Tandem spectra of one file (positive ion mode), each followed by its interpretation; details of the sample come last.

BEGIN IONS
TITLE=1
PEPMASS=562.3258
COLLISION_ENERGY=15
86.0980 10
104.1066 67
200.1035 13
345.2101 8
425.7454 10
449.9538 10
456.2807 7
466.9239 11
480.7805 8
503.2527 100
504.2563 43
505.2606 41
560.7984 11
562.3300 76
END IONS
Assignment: Tentatively the lipid LPC 18:0 (C26H54NO7P, [M+K]+). Estimated probability 0.62. tR 9.6 min.
Fragment ions: 104.1066 C5H14NO+; 200.1035 C6H19NO4P+; 503.2527 C23H45KO7P+ (C3H9N lost); 562.3300 C26H54KNO7P+ precursor

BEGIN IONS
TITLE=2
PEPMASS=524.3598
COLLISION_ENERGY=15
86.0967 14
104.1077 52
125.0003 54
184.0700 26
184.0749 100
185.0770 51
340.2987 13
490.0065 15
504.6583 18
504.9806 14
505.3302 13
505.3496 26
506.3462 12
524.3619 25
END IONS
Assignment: Tentative composition C26H53NO7P+. What was isolated is the M+2 isotope of that ion. Estimated probability 0.83. tR 9.1 min.

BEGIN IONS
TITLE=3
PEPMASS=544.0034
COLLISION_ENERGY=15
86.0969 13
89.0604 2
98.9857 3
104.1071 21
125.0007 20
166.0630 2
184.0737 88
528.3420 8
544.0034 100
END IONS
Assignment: Formula: undetermined. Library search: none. The spectrum may be mixed. tR 8.8 min.

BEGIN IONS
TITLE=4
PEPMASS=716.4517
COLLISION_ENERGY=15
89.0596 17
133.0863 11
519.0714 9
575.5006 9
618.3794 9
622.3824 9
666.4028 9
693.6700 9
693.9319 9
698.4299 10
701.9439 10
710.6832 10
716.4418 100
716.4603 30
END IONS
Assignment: Likely multiply charged ion. Another ion of the same compound would help confirm this. Estimated probability 0.90. The spectrum may be mixed. tR 9.5 min.

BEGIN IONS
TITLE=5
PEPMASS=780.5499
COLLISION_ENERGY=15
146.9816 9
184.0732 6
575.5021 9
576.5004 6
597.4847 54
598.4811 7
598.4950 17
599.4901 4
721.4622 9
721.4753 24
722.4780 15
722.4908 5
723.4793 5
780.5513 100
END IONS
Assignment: Tentatively the lipid PC 34:2 (C42H80NO8P, [M+Na]+). Estimated probability 0.57. The spectrum may be mixed. tR 10.5 min.
Fragment ions: 146.9816 C2H5NaO4P+; 721.4753 C39H71NaO8P+ (C3H9N lost); 722.4780 C38H70NNaO8P+ (C4H10 lost); 722.4908 C39H72NaO8P+•; 780.5513 C42H80NNaO8P+ precursor

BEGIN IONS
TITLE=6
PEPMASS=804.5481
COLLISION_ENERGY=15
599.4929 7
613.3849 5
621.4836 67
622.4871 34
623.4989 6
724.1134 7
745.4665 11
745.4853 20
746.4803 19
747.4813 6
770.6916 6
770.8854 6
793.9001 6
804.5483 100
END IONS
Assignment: Tentatively the lipid PC 36:4 (C44H80NO8P, [M+Na]+). Estimated probability 0.58. The spectrum may be mixed. tR 10.3 min.

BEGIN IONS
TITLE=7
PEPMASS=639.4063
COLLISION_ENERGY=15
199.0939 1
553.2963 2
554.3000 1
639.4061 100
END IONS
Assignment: Tentative composition C33H60NaO10+. A better scan would help confirm this. Estimated probability 0.70. tR 9.3 min.
Fragment ions: 199.0939 C8H16NaO4+; 553.2963 C27H46NaO10+ (C6H14 lost); 639.4061 C33H60NaO10+ precursor

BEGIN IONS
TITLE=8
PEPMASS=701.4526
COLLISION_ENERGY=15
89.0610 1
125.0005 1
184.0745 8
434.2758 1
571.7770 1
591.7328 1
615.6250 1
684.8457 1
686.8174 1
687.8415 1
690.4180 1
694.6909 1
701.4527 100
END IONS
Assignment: Candidate ion formulas, none certain: C41H66O7P+, score 0.11. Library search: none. The spectrum may be mixed. tR 9.2 min.

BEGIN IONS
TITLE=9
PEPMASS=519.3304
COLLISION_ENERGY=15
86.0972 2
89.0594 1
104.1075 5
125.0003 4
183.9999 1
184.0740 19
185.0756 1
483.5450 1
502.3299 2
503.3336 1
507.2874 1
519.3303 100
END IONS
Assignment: Formula: undetermined. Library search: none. tR 8.7 min.

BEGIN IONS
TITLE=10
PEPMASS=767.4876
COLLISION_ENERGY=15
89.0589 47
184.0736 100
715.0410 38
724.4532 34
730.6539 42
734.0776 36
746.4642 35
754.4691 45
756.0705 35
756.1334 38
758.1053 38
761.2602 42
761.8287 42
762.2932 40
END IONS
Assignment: Likely multiply charged ion. Another ion of the same compound would help confirm this. Estimated probability 0.90. The spectrum may be mixed. tR 9.7 min.

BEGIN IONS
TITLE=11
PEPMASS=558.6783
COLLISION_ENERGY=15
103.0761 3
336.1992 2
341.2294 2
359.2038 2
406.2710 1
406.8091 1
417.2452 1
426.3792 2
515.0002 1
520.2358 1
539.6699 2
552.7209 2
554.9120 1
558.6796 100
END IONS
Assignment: Likely multiply charged ion. Another ion of the same compound would help confirm this. Estimated probability 0.90. The spectrum may be mixed. tR 8.8 min.

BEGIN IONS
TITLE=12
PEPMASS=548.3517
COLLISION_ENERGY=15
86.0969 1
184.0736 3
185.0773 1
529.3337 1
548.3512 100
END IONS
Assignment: Likely formula C28H52NO7P ([M+H]+, ion C28H53NO7P+). Class: Glycerophospholipids. What was isolated is the M+2 isotope of that ion. Estimated probability 0.80. tR 8.9 min.

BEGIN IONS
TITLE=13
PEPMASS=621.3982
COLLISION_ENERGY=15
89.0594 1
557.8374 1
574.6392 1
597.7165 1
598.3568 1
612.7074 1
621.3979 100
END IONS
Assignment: Likely multiply charged ion. Another ion of the same compound would help confirm this. Estimated probability 0.90. The spectrum may be mixed. tR 9.0 min.

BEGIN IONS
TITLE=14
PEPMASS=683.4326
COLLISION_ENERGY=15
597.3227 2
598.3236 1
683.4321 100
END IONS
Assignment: Tentatively CCCCCCCCCc1ccc(OCCOCCOCCOCCOCCOCCOCCOCCOCCOCCO)cc1 (C35H64O11, [M+Na]+). Another ion of the same compound would help confirm this. Estimated probability 0.62. tR 9.3 min.
Fragment ions: 597.3227 C29H50NaO11+ (C6H14 lost); 683.4321 C35H64NaO11+ precursor

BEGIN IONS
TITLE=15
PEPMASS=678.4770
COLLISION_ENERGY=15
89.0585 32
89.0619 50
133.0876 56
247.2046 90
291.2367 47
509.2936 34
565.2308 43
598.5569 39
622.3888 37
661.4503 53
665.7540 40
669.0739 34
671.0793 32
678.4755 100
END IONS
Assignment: Tentative composition C35H68NO11+. tR 9.3 min.

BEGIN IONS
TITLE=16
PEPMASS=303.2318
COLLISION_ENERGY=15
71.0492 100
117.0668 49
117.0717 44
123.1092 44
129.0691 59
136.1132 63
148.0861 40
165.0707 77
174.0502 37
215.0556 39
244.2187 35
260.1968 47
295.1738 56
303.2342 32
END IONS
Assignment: Ion formula C20H31O2+; adduct and structure open. A better scan would help confirm this. Much of the strong signal is not assigned to this ion. tR 9.0 min.

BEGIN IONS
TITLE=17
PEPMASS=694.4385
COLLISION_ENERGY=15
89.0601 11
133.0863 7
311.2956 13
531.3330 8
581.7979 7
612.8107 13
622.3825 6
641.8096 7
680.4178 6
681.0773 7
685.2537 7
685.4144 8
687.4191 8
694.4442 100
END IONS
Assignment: Likely multiply charged ion. Another ion of the same compound would help confirm this. Estimated probability 0.90. The spectrum may be mixed. tR 9.7 min.

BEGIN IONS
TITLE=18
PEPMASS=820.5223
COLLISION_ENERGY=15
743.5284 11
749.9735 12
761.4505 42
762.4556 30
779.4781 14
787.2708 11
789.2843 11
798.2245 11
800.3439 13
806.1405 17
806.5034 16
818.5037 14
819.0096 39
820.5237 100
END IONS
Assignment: Tentative composition C42H81KNNaO8P+. Another ion of the same compound would help confirm this. The spectrum may be mixed. tR 9.9 min.

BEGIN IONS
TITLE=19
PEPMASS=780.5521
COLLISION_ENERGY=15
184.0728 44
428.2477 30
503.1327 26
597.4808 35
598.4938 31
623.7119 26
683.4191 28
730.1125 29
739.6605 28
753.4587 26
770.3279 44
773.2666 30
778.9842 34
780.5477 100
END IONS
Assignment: Tentative composition C42H80NNaO8P+. Another ion of the same compound would help confirm this. The spectrum may be mixed. tR 11.4 min.

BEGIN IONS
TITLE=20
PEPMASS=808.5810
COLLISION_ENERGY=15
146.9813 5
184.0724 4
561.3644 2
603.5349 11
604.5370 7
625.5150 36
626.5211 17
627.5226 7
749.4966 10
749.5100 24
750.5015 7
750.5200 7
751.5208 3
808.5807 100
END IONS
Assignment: Ion formula C44H84NNaO8P+; adduct and structure open. Class: Glycerophospholipids. Estimated probability 0.95. The spectrum may be mixed. tR 10.3 min.
Fragment ions: 146.9813 C2H5NaO4P+; 749.5100 C41H75NaO8P+ (C3H9N lost); 750.5015 C40H74NNaO8P+ (C4H10 lost); 750.5200 C41H76NaO8P+•; 808.5807 C44H84NNaO8P+ precursor

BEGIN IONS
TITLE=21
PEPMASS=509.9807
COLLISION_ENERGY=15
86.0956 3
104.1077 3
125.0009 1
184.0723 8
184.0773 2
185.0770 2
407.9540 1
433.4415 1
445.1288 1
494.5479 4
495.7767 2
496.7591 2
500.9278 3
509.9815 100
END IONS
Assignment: Likely multiply charged ion. Another ion of the same compound would help confirm this. Estimated probability 0.90. The spectrum may be mixed. tR 8.7 min.

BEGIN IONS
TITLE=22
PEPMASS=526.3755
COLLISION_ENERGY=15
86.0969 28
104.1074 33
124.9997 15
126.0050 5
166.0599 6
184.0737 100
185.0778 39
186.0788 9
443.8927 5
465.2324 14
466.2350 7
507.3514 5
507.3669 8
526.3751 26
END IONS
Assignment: Ion formula C26H55NO7P+; adduct and structure open. What was isolated is the M+2 isotope of that ion. Estimated probability 0.93. tR 9.6 min.

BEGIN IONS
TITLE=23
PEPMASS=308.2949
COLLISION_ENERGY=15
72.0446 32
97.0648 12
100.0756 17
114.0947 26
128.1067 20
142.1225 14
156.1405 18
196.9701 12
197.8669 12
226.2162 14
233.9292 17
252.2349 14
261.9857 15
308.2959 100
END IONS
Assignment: Ion formula C20H38NO+; adduct and structure open. A better scan would help confirm this. tR 10.1 min.

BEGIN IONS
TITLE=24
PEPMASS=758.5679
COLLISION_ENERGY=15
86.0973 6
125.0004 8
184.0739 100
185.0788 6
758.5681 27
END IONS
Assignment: Tentatively the lipid PC 34:2 (C42H80NO8P, [M+H]+). Estimated probability 0.54. The spectrum may be mixed. tR 10.5 min.
Fragment ions: 86.0973 C5H12N+; 125.0004 C2H6O4P+; 184.0739 C5H15NO4P+; 758.5681 C42H81NO8P+ precursor

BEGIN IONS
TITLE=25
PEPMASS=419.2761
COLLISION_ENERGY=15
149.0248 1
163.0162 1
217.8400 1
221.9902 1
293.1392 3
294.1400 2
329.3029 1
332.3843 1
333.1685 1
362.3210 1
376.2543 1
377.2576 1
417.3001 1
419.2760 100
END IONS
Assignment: Tentative composition C23H40NaO5+. A better scan would help confirm this. tR 9.4 min.

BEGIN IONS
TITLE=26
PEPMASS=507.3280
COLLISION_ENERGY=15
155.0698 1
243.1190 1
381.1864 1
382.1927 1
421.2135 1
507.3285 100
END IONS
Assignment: Likely formula C27H48O7 ([M+Na]+, ion C27H48NaO7+). A better scan would help confirm this. Estimated probability 0.78. tR 9.3 min.
Fragment ions: 155.0698 C8H11O3+; 381.1864 C18H30NaO7+ (C9H18 lost); 507.3285 C27H48NaO7+ precursor
Structure candidates for C27H48O7 [M+Na]+, most likely first: CCCCCCC(C)(C)c1ccc(OCCOCCOCCOCCOCCOCCO)cc1: 0.13; CCC(C)(CC(C)(C)C)c1ccc(OCCOCCOCCOCCOCCOCCO)cc1 (in silico): 0.03; none of these: 0.84

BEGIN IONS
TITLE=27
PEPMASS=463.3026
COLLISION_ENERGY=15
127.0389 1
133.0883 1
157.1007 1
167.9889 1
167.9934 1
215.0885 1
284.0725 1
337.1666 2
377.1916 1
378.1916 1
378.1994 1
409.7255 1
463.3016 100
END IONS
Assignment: Ion formula C25H44NaO6+; adduct and structure open. A better scan would help confirm this. tR 9.4 min.

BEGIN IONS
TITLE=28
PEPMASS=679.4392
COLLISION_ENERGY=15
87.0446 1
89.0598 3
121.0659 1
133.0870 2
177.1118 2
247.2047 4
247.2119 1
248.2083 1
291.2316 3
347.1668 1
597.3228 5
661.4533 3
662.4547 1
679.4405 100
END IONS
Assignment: Formula: undetermined. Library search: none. The spectrum may be mixed. tR 9.2 min.

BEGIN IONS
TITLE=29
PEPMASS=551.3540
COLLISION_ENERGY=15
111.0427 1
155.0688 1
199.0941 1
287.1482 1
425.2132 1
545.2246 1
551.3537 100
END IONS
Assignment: Likely formula C29H52O8 ([M+Na]+, ion C29H52NaO8+). Class: Benzene and substituted derivatives. A better scan would help confirm this. Estimated probability 0.91. tR 9.4 min.
Fragment ions: 111.0427 C4H8NaO2+; 155.0688 C6H12NaO3+; 199.0941 C8H16NaO4+; 425.2132 C20H34NaO8+ (C9H18 lost); 551.3537 C29H52NaO8+ precursor
Structure candidates for C29H52O8 [M+Na]+, most likely first: CCCCCCC(C)(C)c1ccc(OCCOCCOCCOCCOCCOCCOCCO)cc1: 0.43; CCC(C)(C)CC(C)(C)c1ccc(OCCOCCOCCOCCOCCOCCOCCO)cc1 (in silico): 0.03; none of these: 0.54

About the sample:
MS platform: Waters SYNAPT G2-S
